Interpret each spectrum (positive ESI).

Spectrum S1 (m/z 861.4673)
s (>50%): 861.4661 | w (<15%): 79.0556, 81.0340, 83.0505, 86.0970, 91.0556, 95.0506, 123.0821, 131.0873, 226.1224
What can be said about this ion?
Low-mass fragments fit 86.0970 C5H12N+, 81.0340 C5H5O+. Commonly read as 86.0970 (leucine or isoleucine immonium), though other structures fit. tR 3.0 min.

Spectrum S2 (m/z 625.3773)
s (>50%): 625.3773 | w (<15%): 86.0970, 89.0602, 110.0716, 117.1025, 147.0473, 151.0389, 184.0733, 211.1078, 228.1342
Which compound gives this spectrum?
Low-mass fragments fit 117.1025 C5H13N2O+, 89.0602 C4H9O2+, 86.0970 C5H12N+. Commonly read as 89.0602 (polyethylene glycol unit), though other structures fit. tR 3.2 min.

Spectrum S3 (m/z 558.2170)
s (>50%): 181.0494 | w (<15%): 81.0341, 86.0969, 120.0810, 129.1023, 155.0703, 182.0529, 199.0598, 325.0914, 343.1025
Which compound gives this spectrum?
Best ion formula, uncertain: C25H36NO13+. tR 2.5 min.
Peaks: 181.0494: C9H9O4+; 199.0598: C9H11O5+; 325.0914: C15H17O8+; 343.1025: C15H19O9+

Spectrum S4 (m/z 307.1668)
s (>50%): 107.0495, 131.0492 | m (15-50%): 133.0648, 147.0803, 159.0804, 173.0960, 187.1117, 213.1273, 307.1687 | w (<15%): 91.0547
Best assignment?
Low-mass fragments fit 107.0495 C7H7O+, 91.0547 C7H7+. Tentative formulas, best first: C14H28O5P+, score 0.16. tR 3.3 min.

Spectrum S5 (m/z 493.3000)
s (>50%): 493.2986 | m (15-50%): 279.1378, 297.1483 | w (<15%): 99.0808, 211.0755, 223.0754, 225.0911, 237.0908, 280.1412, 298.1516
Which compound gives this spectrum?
Best ion formula, uncertain: C22H46NaO10+. Another ion of the same compound would help confirm this. tR 3.0 min.

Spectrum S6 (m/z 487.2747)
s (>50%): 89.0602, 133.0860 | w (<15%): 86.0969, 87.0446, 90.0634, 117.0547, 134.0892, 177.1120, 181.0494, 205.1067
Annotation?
Low-mass fragments fit 89.0602 C4H9O2+, 87.0446 C4H7O2+, 86.0969 C5H12N+. Commonly read as 89.0602 (polyethylene glycol unit), though other structures fit. tR 2.5 min.

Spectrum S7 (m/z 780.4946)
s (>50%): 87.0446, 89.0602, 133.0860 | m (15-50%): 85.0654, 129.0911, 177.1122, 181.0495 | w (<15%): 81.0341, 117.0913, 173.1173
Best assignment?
Ion C35H74NO17+, likely [M+NH4]+ of C35H70O17; structure open. tR 3.3 min.
Peaks: 81.0341: C5H5O+; 85.0654: C5H9O+; 87.0446: C4H7O2+; 89.0602: C4H9O2+; 117.0913: C6H13O2+; 129.0911: C7H13O2+; 173.1173: C9H17O3+; 177.1122: C8H17O4+; 181.0495: C9H9O4+
Chance of each structure for C35H70O17 [M+NH4]+: C=CCOCCOCCOCCOCCOCCOCCOCCOCCOCCOCCOCCOCCOCCOCCOCCOCCO 31%; something else 69%

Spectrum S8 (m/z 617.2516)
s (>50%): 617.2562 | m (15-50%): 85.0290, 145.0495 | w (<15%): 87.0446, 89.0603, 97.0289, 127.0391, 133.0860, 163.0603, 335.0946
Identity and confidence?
Low-mass fragments fit 127.0391 C6H7O3+, 97.0289 C5H5O2+, 89.0603 C4H9O2+, 87.0446 C4H7O2+, 85.0290 C4H5O2+. Commonly read as 89.0603 (polyethylene glycol unit), though other structures fit. tR 3.3 min.

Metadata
Source given for the study: environmental samples
Acquired on: Q-Exactive
Preparation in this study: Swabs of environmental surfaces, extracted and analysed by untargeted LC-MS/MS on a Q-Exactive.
Setting: human habitat
Material: environmental swab
Data set: MS Human Habitat Group 2
